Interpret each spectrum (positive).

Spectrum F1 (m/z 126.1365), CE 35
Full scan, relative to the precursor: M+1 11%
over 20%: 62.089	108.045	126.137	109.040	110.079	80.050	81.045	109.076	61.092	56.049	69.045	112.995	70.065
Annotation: No confident formula. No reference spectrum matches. RT 474 s.

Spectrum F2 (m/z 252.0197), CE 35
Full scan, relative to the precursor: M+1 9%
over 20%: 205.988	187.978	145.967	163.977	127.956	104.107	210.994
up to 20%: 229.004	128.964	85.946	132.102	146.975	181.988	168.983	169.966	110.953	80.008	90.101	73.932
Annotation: Reads as inorganic or metal-containing ion. RT 475 s.

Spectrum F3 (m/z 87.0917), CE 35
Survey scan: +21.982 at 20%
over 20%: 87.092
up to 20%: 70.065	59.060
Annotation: Tentatively Piperazine, C1CNCCN1 or a related isomer (C4H10N2, [M+H]+). RT 476 s.
Ranked candidates for C4H10N2 [M+H]+: Piperazine, C1CNCCN1 (0.47); not listed (0.53)
Peak formulas, by exact mass: 59.060: C2H7N2+; 70.065: C4H8N+; 87.092: precursor

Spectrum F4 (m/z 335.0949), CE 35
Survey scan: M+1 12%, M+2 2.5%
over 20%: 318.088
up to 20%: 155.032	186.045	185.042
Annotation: Ion formula C11H20NaO10+; adduct and structure open. This ion alone may not settle the call. Some main peaks are unassigned, so the spectrum may be mixed. RT 476 s.

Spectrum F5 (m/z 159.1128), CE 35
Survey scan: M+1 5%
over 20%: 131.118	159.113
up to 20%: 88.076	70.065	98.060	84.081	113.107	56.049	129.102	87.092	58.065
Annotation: [M+H]+ of C7H14N2O2, probably 4-(2-hydroxyethyl)piperazine-1-carbaldehyde, O=CN1CCN(CCO)CC1. Class: Diazinanes. RT 477 s.
Ranked candidates for C7H14N2O2 [M+H]+: 4-(2-hydroxyethyl)piperazine-1-carbaldehyde, O=CN1CCN(CCO)CC1 (0.74); 1-(2-hydroxyethyl)-3-methylpiperazin-2-one, CC1NCCN(CCO)C1=O (0.03); not listed (0.23)
Peak formulas, by exact mass: 70.065: C4H8N+; 88.076: C4H10NO+; 98.060: C5H8NO+; 131.118: C6H15N2O+; 159.113: precursor

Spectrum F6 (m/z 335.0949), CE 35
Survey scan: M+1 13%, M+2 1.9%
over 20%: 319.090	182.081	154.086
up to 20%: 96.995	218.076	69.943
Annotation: Ion formula C11H20NaO10+; adduct and structure open. This ion alone may not settle the call. Some main peaks are unassigned, so the spectrum may be mixed. RT 479 s.

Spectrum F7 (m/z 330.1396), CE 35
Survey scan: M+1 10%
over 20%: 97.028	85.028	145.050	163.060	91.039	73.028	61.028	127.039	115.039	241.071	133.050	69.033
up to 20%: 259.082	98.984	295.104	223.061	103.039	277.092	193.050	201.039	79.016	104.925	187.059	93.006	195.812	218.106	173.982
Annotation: Tentatively Glcp-(1<->1)-Xylp, OCC1OC(OC2OCC(O)C(O)C2O)C(O)C(O)C1O or a related isomer (C11H20O10, [M+NH4]+). Class: Organooxygen compounds. RT 480 s.
Ranked candidates for C11H20O10 [M+NH4]+: Vicianose, OC1COC(OCC2OC(O)C(O)C(O)C2O)C(O)C1O (0.14); Glcp-(1<->1)-Xylp, OCC1OC(OC2OCC(O)C(O)C2O)C(O)C(O)C1O (0.07); Galactose-beta-1,4-xylose, OCC1OC(OC2COC(O)C(O)C2O)C(O)C(O)C1O (0.07); sambubiose, OCC1OC(O)C(OC2OCC(O)C(O)C2O)C(O)C1O (0.04); beta-Gal-(1->3)-Ara, OCC1OC(OC2C(O)COC(O)C2O)C(O)C(O)C1O (0.04); not listed (0.64)
Peak formulas, by exact mass: 61.028: C2H5O2+; 69.033: C4H5O+; 73.028: C3H5O2+; 85.028: C4H5O2+; 91.039: C3H7O3+; 97.028: C5H5O2+; 103.039: C4H7O3+; 115.039: C5H7O3+; 127.039: C6H7O3+; 133.050: C5H9O4+; 145.050: C6H9O4+; 163.060: C6H11O5+; 201.039: C8H9O6+; 241.071: C11H13O6+; 259.082: C11H15O7+; 277.092: C11H17O8+

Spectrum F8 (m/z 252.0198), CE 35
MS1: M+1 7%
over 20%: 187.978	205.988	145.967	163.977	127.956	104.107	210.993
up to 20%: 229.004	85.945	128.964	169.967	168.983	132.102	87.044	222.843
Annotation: Reads as inorganic or metal-containing ion. RT 480 s.

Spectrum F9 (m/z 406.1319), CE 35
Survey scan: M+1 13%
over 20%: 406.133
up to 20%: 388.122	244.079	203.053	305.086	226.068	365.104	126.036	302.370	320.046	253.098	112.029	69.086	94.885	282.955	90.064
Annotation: Tentatively Gal.beta.1-4GlcNAc, CC(=O)NC1C(O)OC(CO)C(OC2OC(CO)C(O)C(O)C2O)C1O or a related isomer (C14H25NO11, [M+Na]+). Class: Organooxygen compounds. RT 480 s.
Ranked candidates for C14H25NO11 [M+Na]+: Gal.beta.1-4GlcNAc, CC(=O)NC1C(O)OC(CO)C(OC2OC(CO)C(O)C(O)C2O)C1O (0.65); Glycan Lacto-N-biose, CC(=O)NC1C(O)OC(CO)C(O)C1OC1OC(CO)C(O)C(O)C1O (0.04); beta-Galp-(1->6)-GlcNAcp, CC(=O)NC1C(O)OC(COC2OC(CO)C(O)C(O)C2O)C(O)C1O (0.04); not listed (0.27)
Peak formulas, by exact mass: 203.053: C6H12NaO6+; 226.068: C8H13NNaO5+; 244.079: C8H15NNaO6+; 388.122: C14H23NNaO10+; 406.133: precursor

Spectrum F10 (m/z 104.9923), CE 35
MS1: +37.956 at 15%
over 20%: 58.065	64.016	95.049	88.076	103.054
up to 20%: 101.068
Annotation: No confident formula. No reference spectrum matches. RT 480 s.

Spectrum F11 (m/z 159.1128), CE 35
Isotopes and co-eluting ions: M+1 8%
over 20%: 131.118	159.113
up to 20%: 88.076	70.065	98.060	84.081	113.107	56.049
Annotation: [M+H]+ of C7H14N2O2, probably 4-(2-hydroxyethyl)piperazine-1-carbaldehyde, O=CN1CCN(CCO)CC1. Class: Diazinanes. RT 481 s.
Ranked candidates for C7H14N2O2 [M+H]+: 4-(2-hydroxyethyl)piperazine-1-carbaldehyde, O=CN1CCN(CCO)CC1 (0.74); 1-(2-hydroxyethyl)-3-methylpiperazin-2-one, CC1NCCN(CCO)C1=O (0.03); not listed (0.23)
Peak formulas, by exact mass: 70.065: C4H8N+; 88.076: C4H10NO+; 98.060: C5H8NO+; 131.118: C6H15N2O+; 159.113: precursor

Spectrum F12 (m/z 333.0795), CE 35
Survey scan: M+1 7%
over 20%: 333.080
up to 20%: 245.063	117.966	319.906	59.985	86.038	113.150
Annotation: Tentative composition C11H18NaO10+. A better scan would help confirm this. RT 482 s.

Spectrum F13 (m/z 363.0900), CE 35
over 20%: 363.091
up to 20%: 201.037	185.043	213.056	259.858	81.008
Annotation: Tentative composition C12H20NaO11+. RT 483 s.
Ranked candidates for C12H20O11 [M+Na]+: OCC(O)C1OC(O)C(OC2OC(CO)C(O)C(O)C2O)=C1O (0.35); O=C1C(C(O)CO)OC(O)C1OC1OC(CO)C(O)C(O)C1O (0.06); not listed (0.59)
Peak formulas, by exact mass: 185.043: C6H10NaO5+; 201.037: C6H10NaO6+; 363.091: precursor

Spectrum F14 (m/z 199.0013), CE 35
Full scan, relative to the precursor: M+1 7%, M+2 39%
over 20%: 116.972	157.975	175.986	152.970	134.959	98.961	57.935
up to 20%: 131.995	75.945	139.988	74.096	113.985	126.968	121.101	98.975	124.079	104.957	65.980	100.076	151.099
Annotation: Reads as inorganic or metal-containing ion. RT 483 s.

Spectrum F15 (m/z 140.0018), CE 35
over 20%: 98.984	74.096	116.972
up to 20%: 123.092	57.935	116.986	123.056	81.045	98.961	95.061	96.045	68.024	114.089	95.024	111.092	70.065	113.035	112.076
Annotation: Reads as inorganic or metal-containing ion. RT 483 s.

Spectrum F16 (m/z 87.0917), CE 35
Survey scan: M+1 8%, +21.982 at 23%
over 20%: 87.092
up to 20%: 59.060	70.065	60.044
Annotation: C4H11N2+; most likely C4H10N2 as [M+H]+. No structure assigned. RT 484 s.
Ranked candidates for C4H10N2 [M+H]+: Piperazine, C1CNCCN1 (0.40); 2-methylazetidin-2-amine, CC1(N)CCN1 (0.05); pyrrolidin-3-amine, NC1CCNC1 (0.04); not listed (0.51)
Peak formulas, by exact mass: 59.060: C2H7N2+; 70.065: C4H8N+; 87.092: precursor

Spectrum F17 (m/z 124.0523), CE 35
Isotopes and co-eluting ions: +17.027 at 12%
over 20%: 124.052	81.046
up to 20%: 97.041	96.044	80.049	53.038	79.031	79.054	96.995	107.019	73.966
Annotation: Losses from the precursor: HCN to 97.041, HNCO to 81.046. Small ions: 96.044 C5H6NO+, 80.049 C5H6N+, 79.054 C6H7+, 53.038 C4H5+. No confident formula. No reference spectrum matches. RT 484 s.

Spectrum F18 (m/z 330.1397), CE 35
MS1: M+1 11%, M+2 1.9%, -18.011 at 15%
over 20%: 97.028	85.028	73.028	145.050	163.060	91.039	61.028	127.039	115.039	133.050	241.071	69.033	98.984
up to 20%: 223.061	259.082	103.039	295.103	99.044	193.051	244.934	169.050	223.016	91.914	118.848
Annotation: Tentatively Glcp-(1<->1)-Xylp, OCC1OC(OC2OCC(O)C(O)C2O)C(O)C(O)C1O or a related isomer (C11H20O10, [M+NH4]+). Class: Organooxygen compounds. RT 484 s.
Ranked candidates for C11H20O10 [M+NH4]+: Vicianose, OC1COC(OCC2OC(O)C(O)C(O)C2O)C(O)C1O (0.14); Glcp-(1<->1)-Xylp, OCC1OC(OC2OCC(O)C(O)C2O)C(O)C(O)C1O (0.07); Galactose-beta-1,4-xylose, OCC1OC(OC2COC(O)C(O)C2O)C(O)C(O)C1O (0.07); sambubiose, OCC1OC(O)C(OC2OCC(O)C(O)C2O)C(O)C1O (0.04); beta-Gal-(1->3)-Ara, OCC1OC(OC2C(O)COC(O)C2O)C(O)C(O)C1O (0.04); not listed (0.64)
Peak formulas, by exact mass: 61.028: C2H5O2+; 69.033: C4H5O+; 73.028: C3H5O2+; 85.028: C4H5O2+; 91.039: C3H7O3+; 97.028: C5H5O2+; 99.044: C5H7O2+; 103.039: C4H7O3+; 115.039: C5H7O3+; 127.039: C6H7O3+; 133.050: C5H9O4+; 145.050: C6H9O4+; 163.060: C6H11O5+; 169.050: C8H9O4+; 241.071: C11H13O6+; 295.103: C11H19O9+

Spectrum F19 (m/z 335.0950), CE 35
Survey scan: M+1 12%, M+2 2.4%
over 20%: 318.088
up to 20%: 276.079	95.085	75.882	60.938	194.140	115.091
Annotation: Ion formula C11H20NaO10+; adduct and structure open. This ion alone may not settle the call. Some main peaks are unassigned, so the spectrum may be mixed. RT 485 s.

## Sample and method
Organism: Homo sapiens
MS platform: Thermo Orbitrap Fusion Lumos Tribrid
Clinical group: leukemia
Material: pre-infusion CD19 CAR-T cells
Method: HILIC positive mode
Run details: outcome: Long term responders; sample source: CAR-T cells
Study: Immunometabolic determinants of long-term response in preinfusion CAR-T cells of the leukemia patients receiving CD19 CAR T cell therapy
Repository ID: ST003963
